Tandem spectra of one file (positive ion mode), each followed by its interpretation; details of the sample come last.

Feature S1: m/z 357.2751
57.0704 (88) [C4H9+] | 69.0704 (75) [C5H9+] | 81.0701 (134) [C6H9+] | 83.0856 (79) [C6H11+] |
90.9767 (67) | 91.8903 (81) | 91.8927 (76) | 93.0699 (56) [C7H9+] |
95.0856 (143) [C7H11+] | 109.1013 (137) [C8H13+] | 115.9643 (152) | 117.9596 (55) |
119.0856 (96) [C9H11+] | 121.1013 (119) [C9H13+] | 123.1170 (98) [C9H15+] | 125.0598 (58) [C7H9O2+] |
136.1124 (417) [C9H14N+] | 150.0915 (250) [C9H12NO+] | 155.1068 (162) [C9H15O2+] | 164.1072 (205) [C10H14NO+] |
168.1023 (234) [C9H14NO2+] | 180.1021 (59) [C10H14NO2+] | 182.1180 (284) [C10H16NO2+] | 189.1283 (56) [C13H17O+] |
192.1020 (97) [C11H14NO2+] | 196.0969 (99) [C10H14NO3+] | 200.1287 (58) [C10H18NO3+] | 208.0969 (84) |
209.1002 (125) | 210.1127 (999) | 211.1163 (165) | 228.1234 (428) [C11H18NO4+] |
229.1267 (65) | 266.1754 (156) | 283.1460 (63) | 340.3578 (70)
Best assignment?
Likely formula C19H33NO4 ([M+NH4]+, ion C19H37N2O4+). Retention time: 327 s.

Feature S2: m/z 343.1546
105.0336 (698) [C7H5O+] | 106.0369 (49) | 122.0965 (34) | 136.0759 (21) |
141.0912 (25) | 163.0755 (999) [C10H11O2+] | 164.0789 (105) | 168.1021 (56) |
196.0970 (149) | 214.1075 (71)
What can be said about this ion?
[M+H]+ of C20H22O5; probably Di(propylene glycol) dibenzoate, CC(COCC(C)OC(=O)c1ccccc1)OC(=O)c1ccccc1 or a near isomer. Class: Benzene and substituted derivatives. Retention time: 323 s.
Candidates for C20H22O5 [M+H]+, with the chance of each: Di(propylene glycol) dibenzoate, CC(COCC(C)OC(=O)c1ccccc1)OC(=O)c1ccccc1 48%; 2-(2-benzoyloxypropoxy)propyl benzoate, CC(COC(=O)c1ccccc1)OCC(C)OC(=O)c1ccccc1 16%; 3-(3-benzoyloxypropoxy)propyl benzoate, O=C(OCCCOCCCOC(=O)c1ccccc1)c1ccccc1 5%; 2-(1-benzoyloxypropan-2-yloxy)propyl benzoate, CC(COC(=O)c1ccccc1)OC(C)COC(=O)c1ccccc1 5%; other 26%

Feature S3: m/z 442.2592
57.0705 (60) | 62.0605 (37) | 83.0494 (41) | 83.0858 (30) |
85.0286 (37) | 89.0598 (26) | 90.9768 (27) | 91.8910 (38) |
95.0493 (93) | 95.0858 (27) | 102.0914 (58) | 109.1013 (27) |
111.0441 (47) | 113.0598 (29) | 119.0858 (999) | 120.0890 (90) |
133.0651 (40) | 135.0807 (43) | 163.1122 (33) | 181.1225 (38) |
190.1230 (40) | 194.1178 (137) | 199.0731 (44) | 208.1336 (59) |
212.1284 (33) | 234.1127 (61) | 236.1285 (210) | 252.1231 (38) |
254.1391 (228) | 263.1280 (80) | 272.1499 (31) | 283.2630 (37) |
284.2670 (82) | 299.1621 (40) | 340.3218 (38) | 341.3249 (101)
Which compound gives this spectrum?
Candidate ion formulas, none certain: C26H36NO5+ (score 0.52, explains 75%). Assuming C26H36NO5+: peaks explained: 263.1280 C15H19O4+, 254.1391 C13H20NO4+, 236.1285 C13H18NO3+, 234.1127 C13H16NO3+, 208.1336 C12H18NO2+, 194.1178 C11H16NO2+, 135.0807 C9H11O+, 133.0651 C9H9O+, 119.0858 C9H11+, 111.0441 C6H7O2+, 102.0914 C5H12NO+, 95.0493 C6H7O+, 83.0494 C5H7O+, 57.0705 C4H9+. Retention time: 322 s.

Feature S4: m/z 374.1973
57.0705 (87) [C4H9+] | 69.0702 (43) [C5H9+] | 71.0859 (156) [C5H11+] | 74.0605 (38) |
79.0546 (283) [C6H7+] | 81.0701 (271) [C6H9+] | 83.0858 (64) [C6H11+] | 88.0760 (34) |
90.9768 (162) | 91.0543 (40) [C7H7+] | 95.0856 (42) [C7H11+] | 97.0650 (244) [C6H9O+] |
105.0337 (292) [C7H5O+] | 106.0369 (32) | 107.0493 (62) [C7H7O+] | 107.0854 (43) [C8H11+] |
111.0812 (28) | 113.0598 (106) [C6H9O2+] | 119.0857 (44) [C9H11+] | 123.1169 (42) [C9H15+] |
125.0599 (798) [C7H9O2+] | 143.0706 (550) [C7H11O3+] | 149.0601 (41) [C9H9O2+] | 153.0550 (32) |
163.0756 (999) [C10H11O2+] | 164.0789 (142) | 183.1212 (48) | 185.0811 (858) [C9H13O4+] |
186.0844 (104) | 189.1001 (32) | 227.0929 (41) | 250.0266 (32) |
326.3417 (96)
What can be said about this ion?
Tentative composition C21H28NO5+. Retention time: 325 s.

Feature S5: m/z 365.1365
57.0704 (359) [C4H9+] | 69.0703 (47) [C5H9+] | 71.0859 (418) [C5H11+] | 81.0701 (97) [C6H9+] |
83.0494 (78) [C5H7O+] | 83.0856 (67) [C6H11+] | 85.0650 (255) [C5H9O+] | 85.1015 (255) [C6H13+] |
89.0599 (476) | 95.0854 (59) [C7H11+] | 99.0442 (159) [C5H7O2+] | 99.1177 (53) [C7H15+] |
109.1013 (69) [C8H13+] | 111.0443 (85) [C6H7O2+] | 113.0598 (311) [C6H9O2+] | 114.0632 (78) |
121.1012 (100) [C9H13+] | 127.0391 (164) [C6H7O3+] | 133.0862 (280) | 137.0966 (58) [C9H13O+] |
151.0968 (169) [C6H15O4+] | 153.0546 (282) [C8H9O3+] | 194.1175 (181) | 195.1230 (163) |
207.7756 (57) | 212.1287 (141) | 224.1971 (56) | 294.7911 (64) |
305.1727 (61) | 349.2948 (69) | 365.1364 (999) [C20H22NaO5+ (precursor)]
Best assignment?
Likely formula C20H22O5 ([M+Na]+, ion C20H22NaO5+). A better scan would help confirm this. Retention time: 328 s.

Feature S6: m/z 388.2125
57.0704 (46) [C4H9+] | 71.0859 (56) [C5H11+] | 83.0130 (50) [C4H3O2+] | 83.0857 (48) [C6H11+] |
85.0288 (30) | 89.0601 (40) | 90.9767 (59) | 91.8913 (61) |
93.0701 (42) [C7H9+] | 95.0855 (41) [C7H11+] | 101.0234 (65) [C4H5O3+] | 105.0338 (245) [C7H5O+] |
106.0370 (35) | 107.0857 (40) | 109.0652 (24) | 123.1173 (24) |
126.0224 (33) | 133.0860 (37) | 135.0806 (26) | 139.0754 (30) |
143.0941 (38) | 149.0454 (59) [C5H9O5+] | 151.0755 (49) [C9H11O2+] | 157.0134 (69) [C6H5O5+] |
163.0756 (999) [C10H11O2+] | 164.0791 (75) | 167.0559 (78) | 184.8889 (38) |
197.0814 (34) | 199.0965 (56) [C10H15O4+] | 212.1670 (26) | 223.0643 (139) |
225.0440 (139) | 241.1066 (39) | 299.0618 (145) | 356.9861 (25)
Best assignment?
Likely formula C22H26O5 ([M+NH4]+, ion C22H30NO5+). Retention time: 322 s.

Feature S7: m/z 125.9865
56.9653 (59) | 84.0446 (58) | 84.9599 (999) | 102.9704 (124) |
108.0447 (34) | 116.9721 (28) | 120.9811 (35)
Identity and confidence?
Reads as calcium adduct ion (CaC3H4NO2+). Retention time: 325 s.

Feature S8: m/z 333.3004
57.0704 (855) [C4H9+] | 58.0657 (186) | 58.0738 (35) | 69.0702 (42) [C5H9+] |
71.0859 (726) [C5H11+] | 72.0891 (48) | 85.1014 (422) [C6H13+] | 86.0961 (29) |
86.1047 (42) | 89.0598 (999) | 90.0632 (43) | 91.0544 (529) [C7H7+] |
92.0577 (76) | 95.0856 (54) [C7H11+] | 97.0649 (42) [C6H9O+] | 98.9231 (34) |
99.1170 (28) | 105.0336 (58) | 109.1013 (48) [C8H13+] | 121.1015 (40) |
133.0861 (177) | 149.0235 (58) | 149.0599 (695) | 150.0632 (596) |
151.0642 (44) | 151.0967 (475) [C6H15O4+] | 152.0995 (32) | 184.8891 (36) |
213.2522 (33) | 240.2689 (244) | 241.2721 (89) | 251.2121 (32) |
268.8738 (65) | 270.8694 (77)
Which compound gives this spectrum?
[M+H]+ of C19H40O4; a weak lead is 2-[2-(2-tridecoxyethoxy)ethoxy]ethanol, CCCCCCCCCCCCCOCCOCCOCCO or something close to it. Class: Organooxygen compounds. Retention time: 324 s.
Candidates for C19H40O4 [M+H]+, with the chance of each: 2-[2-(2-tridecoxyethoxy)ethoxy]ethanol, CCCCCCCCCCCCCOCCOCCOCCO 60%; 2-[2-[2-(11-methyldodecoxy)ethoxy]ethoxy]ethanol, CC(C)CCCCCCCCCCOCCOCCOCCO 4%; other 36%

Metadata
Species: Mus musculus
Instrument: Q Exactive
Method: C18 positive mode DDA Q Exactive
Study: Maternal Infant Mouse Antibiotics
Repository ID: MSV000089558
